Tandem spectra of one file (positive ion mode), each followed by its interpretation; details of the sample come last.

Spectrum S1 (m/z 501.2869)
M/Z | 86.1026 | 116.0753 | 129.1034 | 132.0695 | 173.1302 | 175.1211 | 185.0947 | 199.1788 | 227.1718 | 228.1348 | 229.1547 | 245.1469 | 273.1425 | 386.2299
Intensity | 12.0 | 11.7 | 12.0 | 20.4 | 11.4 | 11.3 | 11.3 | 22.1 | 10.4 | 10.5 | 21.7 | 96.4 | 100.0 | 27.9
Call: Low-mass fragments fit 129.1034 C6H13N2O+. No confident formula. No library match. Elutes at 3.6 min.

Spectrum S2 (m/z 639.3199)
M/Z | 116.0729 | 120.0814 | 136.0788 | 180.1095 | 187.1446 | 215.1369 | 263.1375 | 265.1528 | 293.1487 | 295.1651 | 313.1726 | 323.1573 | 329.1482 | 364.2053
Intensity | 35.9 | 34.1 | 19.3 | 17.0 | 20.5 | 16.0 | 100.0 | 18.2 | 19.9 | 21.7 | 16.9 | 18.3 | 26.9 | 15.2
ann | - | C8H10N+ | - | - | C9H19N2O2+ | - | - | - | C15H21N2O4+ | C15H23N2O4+ | - | - | - | C24H28O3+•
Call: Tentative composition C30H47N4O11+. This ion alone may not settle the call. Elutes at 3.9 min.

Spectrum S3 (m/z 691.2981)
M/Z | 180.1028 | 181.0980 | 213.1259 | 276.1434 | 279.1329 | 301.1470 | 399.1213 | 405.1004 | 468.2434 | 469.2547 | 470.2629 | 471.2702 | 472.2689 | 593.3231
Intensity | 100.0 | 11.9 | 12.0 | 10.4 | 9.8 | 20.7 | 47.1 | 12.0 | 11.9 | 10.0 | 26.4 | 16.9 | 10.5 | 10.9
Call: Neutral losses: H3PO4 to 593.3231. No confident formula. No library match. Elutes at 4.4 min.

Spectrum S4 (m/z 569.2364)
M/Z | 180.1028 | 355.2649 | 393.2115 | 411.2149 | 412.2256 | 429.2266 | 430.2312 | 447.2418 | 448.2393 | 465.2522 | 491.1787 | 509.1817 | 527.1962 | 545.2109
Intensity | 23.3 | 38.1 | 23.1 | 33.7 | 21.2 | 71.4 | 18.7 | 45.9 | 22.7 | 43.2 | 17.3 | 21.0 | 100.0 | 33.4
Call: Neutral losses: C3H6 to 527.1962, C6H8O6 to 393.2115. No confident formula. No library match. Elutes at 4.9 min.

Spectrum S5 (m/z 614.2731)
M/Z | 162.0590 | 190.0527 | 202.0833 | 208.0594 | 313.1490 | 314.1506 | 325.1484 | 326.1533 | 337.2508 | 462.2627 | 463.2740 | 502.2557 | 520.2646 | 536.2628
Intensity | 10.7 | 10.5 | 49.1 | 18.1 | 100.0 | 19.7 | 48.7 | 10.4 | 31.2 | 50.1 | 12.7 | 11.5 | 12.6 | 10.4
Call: Tentative formulas, best first: C33H44NO8S+, score 0.09. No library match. Elutes at 5.5 min.

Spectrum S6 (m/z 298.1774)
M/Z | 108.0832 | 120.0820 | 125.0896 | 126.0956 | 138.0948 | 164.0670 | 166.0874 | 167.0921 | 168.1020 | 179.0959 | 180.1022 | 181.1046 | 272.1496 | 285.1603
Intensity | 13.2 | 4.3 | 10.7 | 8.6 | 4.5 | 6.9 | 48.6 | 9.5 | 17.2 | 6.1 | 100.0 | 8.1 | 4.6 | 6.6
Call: Tentative formulas, best first: C19H24NO2+, score 0.71. The first would be C19H23NO2 as [M+H]+. Assuming C19H24NO2+: fragments: 180.1022 C10H14NO2+, 168.1020 C9H14NO2+, 166.0874 C9H12NO2+, 120.0820 C8H10N+. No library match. Elutes at 5.6 min.

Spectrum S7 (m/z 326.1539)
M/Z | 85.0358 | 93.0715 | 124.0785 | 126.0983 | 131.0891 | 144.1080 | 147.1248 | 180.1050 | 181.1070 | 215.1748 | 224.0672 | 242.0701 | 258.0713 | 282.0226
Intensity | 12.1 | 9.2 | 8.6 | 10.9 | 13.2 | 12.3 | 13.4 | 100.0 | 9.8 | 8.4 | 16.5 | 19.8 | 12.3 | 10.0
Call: Low-mass fragments fit 147.1248 C5H15N4O+. No confident formula. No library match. Elutes at 5.7 min.

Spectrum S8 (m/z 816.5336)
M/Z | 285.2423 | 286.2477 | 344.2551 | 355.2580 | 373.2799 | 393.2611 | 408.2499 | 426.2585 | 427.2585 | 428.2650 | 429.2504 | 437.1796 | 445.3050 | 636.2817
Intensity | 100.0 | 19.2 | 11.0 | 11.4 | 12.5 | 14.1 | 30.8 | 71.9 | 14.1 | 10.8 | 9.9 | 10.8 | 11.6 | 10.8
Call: No confident formula. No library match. Elutes at 6.0 min.

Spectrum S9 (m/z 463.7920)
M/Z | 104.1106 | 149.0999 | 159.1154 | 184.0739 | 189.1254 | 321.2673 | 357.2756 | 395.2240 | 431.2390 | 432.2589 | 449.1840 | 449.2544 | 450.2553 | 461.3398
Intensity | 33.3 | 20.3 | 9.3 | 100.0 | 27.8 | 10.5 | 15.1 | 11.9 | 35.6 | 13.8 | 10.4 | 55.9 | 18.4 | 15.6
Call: No confident formula. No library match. Elutes at 6.6 min.

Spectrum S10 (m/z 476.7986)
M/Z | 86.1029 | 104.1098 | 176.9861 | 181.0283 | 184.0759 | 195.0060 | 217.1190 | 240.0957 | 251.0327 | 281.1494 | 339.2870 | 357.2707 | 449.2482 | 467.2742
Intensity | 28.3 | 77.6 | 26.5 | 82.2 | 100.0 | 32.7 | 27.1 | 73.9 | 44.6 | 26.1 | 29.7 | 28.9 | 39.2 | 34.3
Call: No confident formula. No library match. Elutes at 6.8 min.

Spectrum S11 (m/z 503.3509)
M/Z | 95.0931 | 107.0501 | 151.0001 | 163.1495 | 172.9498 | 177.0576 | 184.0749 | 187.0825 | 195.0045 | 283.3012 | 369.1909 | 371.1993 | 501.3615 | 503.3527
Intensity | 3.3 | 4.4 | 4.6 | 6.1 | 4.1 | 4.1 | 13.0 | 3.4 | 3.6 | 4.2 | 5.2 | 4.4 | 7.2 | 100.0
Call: Low-mass fragments fit 163.1495 C12H19+, 107.0501 C7H7O+. No confident formula. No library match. Elutes at 7.0 min.

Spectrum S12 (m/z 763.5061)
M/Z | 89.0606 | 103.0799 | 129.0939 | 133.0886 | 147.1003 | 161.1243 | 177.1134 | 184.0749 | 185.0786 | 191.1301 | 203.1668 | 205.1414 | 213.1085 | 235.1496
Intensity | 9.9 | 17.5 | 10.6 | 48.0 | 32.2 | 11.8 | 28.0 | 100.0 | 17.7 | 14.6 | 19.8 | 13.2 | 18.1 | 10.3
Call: Low-mass fragments fit 89.0606 C4H9O2+. No confident formula. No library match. Elutes at 8.7 min.

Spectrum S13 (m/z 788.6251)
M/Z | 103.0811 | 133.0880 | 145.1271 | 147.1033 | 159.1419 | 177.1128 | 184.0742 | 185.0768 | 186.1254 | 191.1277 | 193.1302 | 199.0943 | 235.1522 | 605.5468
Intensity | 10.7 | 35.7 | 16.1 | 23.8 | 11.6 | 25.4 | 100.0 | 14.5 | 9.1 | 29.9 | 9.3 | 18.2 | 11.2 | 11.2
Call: No confident formula. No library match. Elutes at 9.0 min.

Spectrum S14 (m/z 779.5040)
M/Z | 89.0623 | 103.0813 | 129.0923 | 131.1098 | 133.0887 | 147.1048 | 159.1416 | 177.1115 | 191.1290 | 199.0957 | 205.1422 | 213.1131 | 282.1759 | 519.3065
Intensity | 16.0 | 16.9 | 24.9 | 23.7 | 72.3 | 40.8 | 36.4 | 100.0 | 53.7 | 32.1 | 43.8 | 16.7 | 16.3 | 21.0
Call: Low-mass fragments fit 129.0923 C7H13O2+. No confident formula. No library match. Elutes at 9.1 min.

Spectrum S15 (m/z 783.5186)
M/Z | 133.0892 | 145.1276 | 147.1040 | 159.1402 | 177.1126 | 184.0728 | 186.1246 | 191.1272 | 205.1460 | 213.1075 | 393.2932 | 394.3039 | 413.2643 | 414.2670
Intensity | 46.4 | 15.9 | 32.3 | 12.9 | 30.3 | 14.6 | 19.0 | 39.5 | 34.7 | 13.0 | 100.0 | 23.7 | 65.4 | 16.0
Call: No confident formula. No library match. Elutes at 9.6 min.

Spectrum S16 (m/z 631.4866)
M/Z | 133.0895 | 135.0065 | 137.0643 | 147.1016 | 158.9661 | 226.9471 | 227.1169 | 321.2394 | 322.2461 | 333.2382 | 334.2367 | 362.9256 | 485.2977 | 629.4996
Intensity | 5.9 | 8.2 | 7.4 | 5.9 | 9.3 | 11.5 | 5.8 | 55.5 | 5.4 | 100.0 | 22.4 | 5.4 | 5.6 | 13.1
ann | - | C5H4NaO3+ | - | C7H15O3+ | - | - | - | C18H34NaO3+ | - | C19H34NaO3+ | - | - | - | -
Call: Tentative composition C37H68NaO6+. Elutes at 9.7 min.

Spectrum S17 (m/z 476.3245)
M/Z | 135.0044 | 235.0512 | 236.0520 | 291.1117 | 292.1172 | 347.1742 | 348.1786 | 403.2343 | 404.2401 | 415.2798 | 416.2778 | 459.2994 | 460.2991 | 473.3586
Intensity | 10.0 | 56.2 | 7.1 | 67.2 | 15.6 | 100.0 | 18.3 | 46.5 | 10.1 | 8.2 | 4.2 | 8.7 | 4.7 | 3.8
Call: No confident formula. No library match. Elutes at 9.8 min.

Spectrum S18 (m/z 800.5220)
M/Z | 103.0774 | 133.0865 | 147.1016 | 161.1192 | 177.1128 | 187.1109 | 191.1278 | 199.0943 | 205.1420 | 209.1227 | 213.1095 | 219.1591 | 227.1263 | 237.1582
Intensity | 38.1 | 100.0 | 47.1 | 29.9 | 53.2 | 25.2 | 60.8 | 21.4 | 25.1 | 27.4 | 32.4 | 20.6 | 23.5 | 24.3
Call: No confident formula. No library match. Elutes at 9.9 min.

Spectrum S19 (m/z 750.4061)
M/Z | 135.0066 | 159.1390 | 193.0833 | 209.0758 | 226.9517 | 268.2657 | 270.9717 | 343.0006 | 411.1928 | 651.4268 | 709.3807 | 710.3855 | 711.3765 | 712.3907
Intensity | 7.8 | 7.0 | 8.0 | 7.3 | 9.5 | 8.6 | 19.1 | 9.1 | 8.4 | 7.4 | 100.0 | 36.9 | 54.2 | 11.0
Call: Low-mass fragments fit 159.1390 C9H19O2+. No confident formula. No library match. Elutes at 11.4 min.

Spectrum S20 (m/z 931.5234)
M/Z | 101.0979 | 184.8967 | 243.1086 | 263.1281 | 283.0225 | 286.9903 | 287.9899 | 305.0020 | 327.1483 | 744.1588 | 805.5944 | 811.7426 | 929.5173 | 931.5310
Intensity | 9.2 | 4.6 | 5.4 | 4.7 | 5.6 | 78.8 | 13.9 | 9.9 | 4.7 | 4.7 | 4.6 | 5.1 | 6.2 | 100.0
ann | - | - | C8H19O8+ | C15H19O4+ | - | - | - | - | - | - | - | - | - | C49H81NaO13P+ (precursor)
Call: C49H81NaO13P+; most likely C49H81O13P as [M+Na]+. No structure assigned. Elutes at 13.2 min.

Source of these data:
Species: Mus musculus
Acquired on: maXis 4G
Preparation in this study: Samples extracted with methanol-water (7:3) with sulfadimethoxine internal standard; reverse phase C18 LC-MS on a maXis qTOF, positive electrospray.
Sample: treatment: glycocholic acid gavage; time: time point 1; extract: methanol-water (7:3); material: feces
Study: Bile acids gavage experiment
